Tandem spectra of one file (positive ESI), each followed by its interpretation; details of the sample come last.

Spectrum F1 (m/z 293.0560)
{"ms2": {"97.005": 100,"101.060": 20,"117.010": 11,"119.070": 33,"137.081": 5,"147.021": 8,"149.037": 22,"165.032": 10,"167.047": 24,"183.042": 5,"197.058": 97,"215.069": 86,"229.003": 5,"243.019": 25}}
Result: Low-mass fragments fit 101.060 C5H9O2+. Ranked ion formulas (unconfirmed): C7H19O8P2+, score 0.23; C12H15NaO5P+, score 0.11. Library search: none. RT = 2.3 min

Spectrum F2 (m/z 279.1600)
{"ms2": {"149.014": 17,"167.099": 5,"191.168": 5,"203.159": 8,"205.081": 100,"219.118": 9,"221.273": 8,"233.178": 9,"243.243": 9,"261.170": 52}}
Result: Composition C16H23O4+; not identified further. This scan alone may not settle the call. Much of the strong signal is not assigned to this ion. RT = 1.6 min

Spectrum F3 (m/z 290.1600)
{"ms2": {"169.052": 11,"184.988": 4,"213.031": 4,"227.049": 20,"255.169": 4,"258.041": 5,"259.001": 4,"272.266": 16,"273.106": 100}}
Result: Composition C13H24NO6+; not identified further. This scan alone may not settle the call. Much of the strong signal is not assigned to this ion. RT = 2.3 min

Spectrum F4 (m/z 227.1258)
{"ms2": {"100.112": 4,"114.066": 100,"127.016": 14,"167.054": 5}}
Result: Possibly a dimer of the ion at 114.066. Low-mass fragments fit 114.066 C4H8N3O+. Ranked ion formulas (unconfirmed): C8H15N6O2+, score 0.13. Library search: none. RT = 2.4 min

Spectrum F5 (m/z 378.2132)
{"ms2": {"97.065": [100, "C6H9O+"],"98.995": [50, "C3HNO3+•"],"99.044": [80, "C5H7O2+"],"123.080": [53, "C8H11O+"],"182.171": 44,"227.107": 35,"248.200": 41,"320.860": 52,"325.990": 36,"360.114": 54}}
Result: Ion formula probably C17H32NO8+. This scan alone may not settle the call. Estimated probability 0.72. RT = 2.0 min

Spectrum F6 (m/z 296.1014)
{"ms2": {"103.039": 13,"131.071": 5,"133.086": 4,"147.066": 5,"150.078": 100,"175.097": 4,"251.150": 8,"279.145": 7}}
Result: Low-mass fragments fit 150.078 C6H8N5+, 131.071 C6H11O3+, 103.039 C4H7O3+. Formula: undetermined. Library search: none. RT = 2.4 min

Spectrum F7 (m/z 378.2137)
{"ms2": {"97.065": [78, "C6H9O+"],"99.044": [100, "C5H7O2+"],"113.060": [70, "C6H9O2+"],"115.076": [75, "C6H11O2+"],"129.164": [36, "C9H21+"],"141.091": [92, "C8H13O2+"],"276.163": 40,"360.114": 66}}
Result: Ion formula probably C17H32NO8+. This scan alone may not settle the call. Estimated probability 0.70. RT = 1.8 min

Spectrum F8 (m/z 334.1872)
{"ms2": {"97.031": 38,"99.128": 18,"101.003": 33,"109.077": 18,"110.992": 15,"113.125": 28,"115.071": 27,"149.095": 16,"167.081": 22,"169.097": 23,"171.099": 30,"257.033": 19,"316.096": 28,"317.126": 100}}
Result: Ion formula probably C15H28NO7+. This scan alone may not settle the call. Much of the strong signal is not assigned to this ion. RT = 1.9 min

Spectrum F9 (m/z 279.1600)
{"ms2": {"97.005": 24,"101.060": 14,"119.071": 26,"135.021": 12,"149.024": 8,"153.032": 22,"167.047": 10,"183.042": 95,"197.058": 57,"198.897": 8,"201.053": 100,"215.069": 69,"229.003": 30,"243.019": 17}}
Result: Composition C16H23O4+; not identified further. This scan alone may not settle the call. Much of the strong signal is not assigned to this ion. RT = 2.2 min

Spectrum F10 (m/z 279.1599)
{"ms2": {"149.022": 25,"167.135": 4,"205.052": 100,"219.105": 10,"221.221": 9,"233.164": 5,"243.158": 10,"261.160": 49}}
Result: Composition C16H23O4+; not identified further. This scan alone may not settle the call. Much of the strong signal is not assigned to this ion. RT = 1.8 min

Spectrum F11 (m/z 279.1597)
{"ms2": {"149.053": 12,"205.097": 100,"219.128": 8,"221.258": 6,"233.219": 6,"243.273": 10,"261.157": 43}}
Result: Ion formula probably C16H23O4+. This scan alone may not settle the call. Much of the strong signal is not assigned to this ion. RT = 2.0 min

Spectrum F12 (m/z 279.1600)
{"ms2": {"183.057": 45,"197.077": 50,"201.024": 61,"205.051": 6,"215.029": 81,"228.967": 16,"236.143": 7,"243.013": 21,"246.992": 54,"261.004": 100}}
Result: Composition C16H23O4+; not identified further. This scan alone may not settle the call. Much of the strong signal is not assigned to this ion. RT = 2.2 min

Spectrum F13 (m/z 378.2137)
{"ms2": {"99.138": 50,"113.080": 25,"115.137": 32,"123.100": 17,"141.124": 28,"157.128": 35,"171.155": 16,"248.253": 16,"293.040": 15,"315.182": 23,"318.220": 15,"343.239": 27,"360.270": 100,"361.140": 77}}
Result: Ion formula probably C18H28N5O4+. This scan alone may not settle the call. Much of the strong signal is not assigned to this ion. RT = 1.8 min

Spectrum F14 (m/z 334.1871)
{"ms2": {"95.085": [24, "C7H11+"],"97.065": [100, "C6H9O+"],"99.044": [81, "C5H7O2+"],"101.060": [56, "C5H9O2+"],"109.065": [38, "C7H9O+"],"111.081": [29, "C7H11O+"],"113.060": [72, "C6H9O2+"],"115.075": [68, "C6H11O2+"],"123.081": [45, "C8H11O+"],"131.071": [74, "C6H11O3+"],"137.096": [22, "C9H13O+"],"169.086": [46, "C9H13O3+"],"316.192": 25,"316.223": 21}}
Result: C15H28NO7+; most likely C15H24O7 as [M+NH4]+. No structure assigned. This scan alone may not settle the call. Estimated probability 0.75. RT = 2.1 min

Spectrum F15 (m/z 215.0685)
{"ms2": {"97.005": [100, "CH6O3P+"],"101.060": [22, "C5H9O2+"],"119.071": [36, "C5H11O3+"],"137.081": 9,"165.032": [7, "C5H10O4P+"],"215.069": [13, "C6H16O6P+ (precursor)"]}}
Result: Ion formula probably C6H16O6P+. Estimated probability 0.68. RT = 2.3 min

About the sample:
Organism or sample type: Homo sapiens
Acquired on: LTQ Velos ETD
Sample: method: LC-MS/MS lipidomics, positive mode; clinical group: reference population, no known metabolic disease; material: cerebrospinal fluid
Dataset: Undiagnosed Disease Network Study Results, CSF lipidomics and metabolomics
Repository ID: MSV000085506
